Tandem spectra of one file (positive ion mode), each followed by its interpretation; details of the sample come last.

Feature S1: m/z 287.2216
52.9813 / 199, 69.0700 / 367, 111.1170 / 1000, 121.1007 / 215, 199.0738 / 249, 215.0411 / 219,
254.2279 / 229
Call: Tentatively 2,2,4-Trimethyl-1,3-pentadienol diisobutyrate, CC(C)C(=O)OCC(C)(C)C(OC(=O)C(C)C)C(C)C (C16H30O4, [M+H]+). (p = 0.65). RT 24.4 min.
Peak formulas, by exact mass: 69.0700 C5H9+ | 111.1170 C8H15+ (loss of C8H16O4) | 121.1007 C9H13+ (loss of C7H18O4)
Chance of each structure for C16H30O4 [M+H]+: 65% 2,2,4-Trimethyl-1,3-pentadienol diisobutyrate, CC(C)C(=O)OCC(C)(C)C(OC(=O)C(C)C)C(C)C | 35% other

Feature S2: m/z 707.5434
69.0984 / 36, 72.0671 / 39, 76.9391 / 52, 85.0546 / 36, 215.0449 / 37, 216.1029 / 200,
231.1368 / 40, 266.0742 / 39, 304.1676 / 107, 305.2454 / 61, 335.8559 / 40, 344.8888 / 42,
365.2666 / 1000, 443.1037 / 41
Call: Likely formula C20H38O4 ([2M+Na]+, ion C40H76NaO8+). This ion alone may not settle the call. (p = 0.78). RT 24.6 min.
Peak formulas, by exact mass: 304.1676 C18H24O4+• | 305.2454 C18H34NaO2+ | 365.2666 C20H38NaO4+

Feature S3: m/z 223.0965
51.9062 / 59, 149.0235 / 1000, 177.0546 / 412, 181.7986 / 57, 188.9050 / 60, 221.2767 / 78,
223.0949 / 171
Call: Tentatively Diethyl phthalate, CCOC(=O)c1ccccc1C(=O)OCC (C12H14O4, [M+H]+). (p = 0.61). RT 25.1 min.
Peak formulas, by exact mass: 149.0235 C8H5O3+ (loss of C4H10O) | 177.0546 C10H9O3+ (loss of C2H6O) | 223.0949 C12H15O4+ (precursor)
Chance of each structure for C12H14O4 [M+H]+: 61% Diethyl phthalate, CCOC(=O)c1ccccc1C(=O)OCC | 39% other

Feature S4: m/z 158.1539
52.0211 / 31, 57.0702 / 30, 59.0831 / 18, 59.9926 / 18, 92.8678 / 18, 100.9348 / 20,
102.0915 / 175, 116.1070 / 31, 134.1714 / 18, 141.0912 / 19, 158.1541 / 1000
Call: Likely formula C9H19NO ([M+H]+, ion C9H20NO+). This scan alone may not settle the call. (p = 0.86). RT 25.3 min.
Peak formulas, by exact mass: 57.0702 C4H9+ (loss of C5H11NO) | 102.0915 C5H12NO+ (loss of C4H8) | 116.1070 C6H14NO+ (loss of C3H6) | 158.1541 C9H20NO+ (precursor)
Chance of each structure for C9H19NO [M+H]+: 24% N,N-dibutylformamide, CCCCN(C=O)CCCC | 3% N-butyl-N-(2-methylpropyl)formamide, CCCCN(C=O)CC(C)C | 73% other

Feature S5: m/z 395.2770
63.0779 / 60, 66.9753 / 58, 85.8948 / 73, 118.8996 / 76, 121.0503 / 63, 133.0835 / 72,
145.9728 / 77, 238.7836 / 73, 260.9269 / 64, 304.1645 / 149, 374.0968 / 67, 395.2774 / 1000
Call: Ion formula probably C21H40NaO5+. This ion alone may not settle the call. RT 26.0 min.

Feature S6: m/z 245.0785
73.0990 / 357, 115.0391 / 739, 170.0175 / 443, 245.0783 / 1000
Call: The ion is C12H14NaO4+. This ion alone may not settle the call. RT 27.4 min.

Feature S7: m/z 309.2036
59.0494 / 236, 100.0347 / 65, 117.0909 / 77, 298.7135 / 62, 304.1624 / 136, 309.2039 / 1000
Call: Ion formula probably C16H30NaO4+. (p = 0.51). RT 27.9 min.
Peak formulas, by exact mass: 59.0494 C3H7O+ | 117.0909 C6H13O2+ (loss of C10H17NaO2) | 309.2039 C16H30NaO4+ (precursor)

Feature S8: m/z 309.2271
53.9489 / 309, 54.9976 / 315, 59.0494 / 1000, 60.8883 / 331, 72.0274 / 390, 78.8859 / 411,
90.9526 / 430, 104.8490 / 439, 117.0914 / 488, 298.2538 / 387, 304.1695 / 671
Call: Tentatively PPG (5), CC(O)COC(C)COC(C)COC(C)COC(C)CO (C15H32O6, [M+H]+). RT 31.5 min.

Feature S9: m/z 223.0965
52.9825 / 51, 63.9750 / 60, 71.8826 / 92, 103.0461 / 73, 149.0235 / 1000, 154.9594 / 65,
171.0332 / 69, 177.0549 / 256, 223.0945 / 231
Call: Tentatively Diethyl phthalate, CCOC(=O)c1ccccc1C(=O)OCC (C12H14O4, [M+H]+). (p = 0.61). RT 32.7 min.
Peak formulas, by exact mass: 149.0235 C8H5O3+ (loss of C4H10O) | 177.0549 C10H9O3+ (loss of C2H6O) | 223.0945 C12H15O4+ (precursor)
Chance of each structure for C12H14O4 [M+H]+: 61% Diethyl phthalate, CCOC(=O)c1ccccc1C(=O)OCC | 39% other

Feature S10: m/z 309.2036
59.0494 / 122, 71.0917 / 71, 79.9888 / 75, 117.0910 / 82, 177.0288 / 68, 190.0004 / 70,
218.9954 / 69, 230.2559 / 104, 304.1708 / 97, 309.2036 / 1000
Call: Ion formula probably C16H30NaO4+. This ion alone may not settle the call. RT 33.5 min.

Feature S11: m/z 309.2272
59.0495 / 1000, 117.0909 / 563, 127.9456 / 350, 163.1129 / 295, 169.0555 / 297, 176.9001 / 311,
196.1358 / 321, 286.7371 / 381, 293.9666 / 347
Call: [M+H]+ of C15H32O6, probably PPG (5), CC(O)COC(C)COC(C)COC(C)COC(C)CO. RT 34.2 min.

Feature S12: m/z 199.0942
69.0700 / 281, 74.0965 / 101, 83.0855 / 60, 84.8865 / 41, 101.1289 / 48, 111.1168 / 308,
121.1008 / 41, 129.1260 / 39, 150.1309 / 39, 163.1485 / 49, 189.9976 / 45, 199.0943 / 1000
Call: Fragments with one fitting formula: 83.0855 C6H11+, 69.0700 C5H9+. No formula scored well. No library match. RT 34.5 min.

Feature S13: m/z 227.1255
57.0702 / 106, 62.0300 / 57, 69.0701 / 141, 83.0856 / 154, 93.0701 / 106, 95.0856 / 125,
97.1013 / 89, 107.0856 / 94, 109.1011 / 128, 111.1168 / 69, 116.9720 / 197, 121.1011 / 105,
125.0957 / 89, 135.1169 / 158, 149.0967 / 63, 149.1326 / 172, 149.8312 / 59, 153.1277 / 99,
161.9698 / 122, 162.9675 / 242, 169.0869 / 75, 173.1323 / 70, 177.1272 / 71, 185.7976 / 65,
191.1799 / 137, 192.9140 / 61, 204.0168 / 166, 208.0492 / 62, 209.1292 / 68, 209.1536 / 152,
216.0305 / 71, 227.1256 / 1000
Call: Fragments with one fitting formula: 125.0957 C8H13O+, 111.1168 C8H15+, 97.1013 C7H13+, 83.0856 C6H11+, 69.0701 C5H9+, 57.0702 C4H9+. No formula scored well. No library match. RT 35.0 min.

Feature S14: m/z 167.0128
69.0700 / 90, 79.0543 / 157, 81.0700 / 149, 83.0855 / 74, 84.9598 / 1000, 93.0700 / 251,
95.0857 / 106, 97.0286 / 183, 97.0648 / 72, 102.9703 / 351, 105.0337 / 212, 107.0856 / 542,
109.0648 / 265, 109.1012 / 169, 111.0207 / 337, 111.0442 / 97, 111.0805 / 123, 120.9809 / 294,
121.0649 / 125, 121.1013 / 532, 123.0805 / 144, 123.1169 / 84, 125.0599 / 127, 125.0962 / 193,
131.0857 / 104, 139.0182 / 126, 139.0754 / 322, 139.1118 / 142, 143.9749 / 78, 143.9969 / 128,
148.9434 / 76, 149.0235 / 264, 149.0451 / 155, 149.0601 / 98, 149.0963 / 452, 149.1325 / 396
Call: Mass differences fit CO to 139.0182. No formula scored well. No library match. RT 35.1 min.

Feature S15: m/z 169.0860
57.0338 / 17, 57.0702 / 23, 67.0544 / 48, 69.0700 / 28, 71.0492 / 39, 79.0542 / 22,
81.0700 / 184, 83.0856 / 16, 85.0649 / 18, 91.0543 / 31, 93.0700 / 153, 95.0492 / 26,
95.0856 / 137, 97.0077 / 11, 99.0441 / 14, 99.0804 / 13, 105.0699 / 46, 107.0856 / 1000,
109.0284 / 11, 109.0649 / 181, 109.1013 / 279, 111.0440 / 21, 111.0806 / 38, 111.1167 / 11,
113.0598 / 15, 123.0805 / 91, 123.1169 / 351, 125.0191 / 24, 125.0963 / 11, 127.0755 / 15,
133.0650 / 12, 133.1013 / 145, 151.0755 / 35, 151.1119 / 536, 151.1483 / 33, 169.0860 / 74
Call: Likely formula C9H12O3 ([M+H]+, ion C9H13O3+). (p = 0.76). RT 37.0 min.
Peak formulas, by exact mass: 67.0544 C5H7+ (loss of C4H6O3) | 81.0700 C6H9+ (loss of C3H4O3) | 93.0700 C7H9+ (loss of C2H4O3) | 95.0856 C7H11+ (loss of C2H2O3) | 105.0699 C8H9+ (loss of CH2O2 + H2O) | 107.0856 C8H11+ (loss of CH2O3) | 109.0649 C7H9O+ (loss of C2H4O2) | 123.0805 C8H11O+ (loss of CH2O2) | 169.0860 C9H13O3+ (precursor)

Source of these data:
Acquired on: Q Exactive HF
This injection: method: positive mode LC-MS/MS, Q Exactive HF; run type: blank
Project: DOM Interlab-LCMS 2021 - Lab24
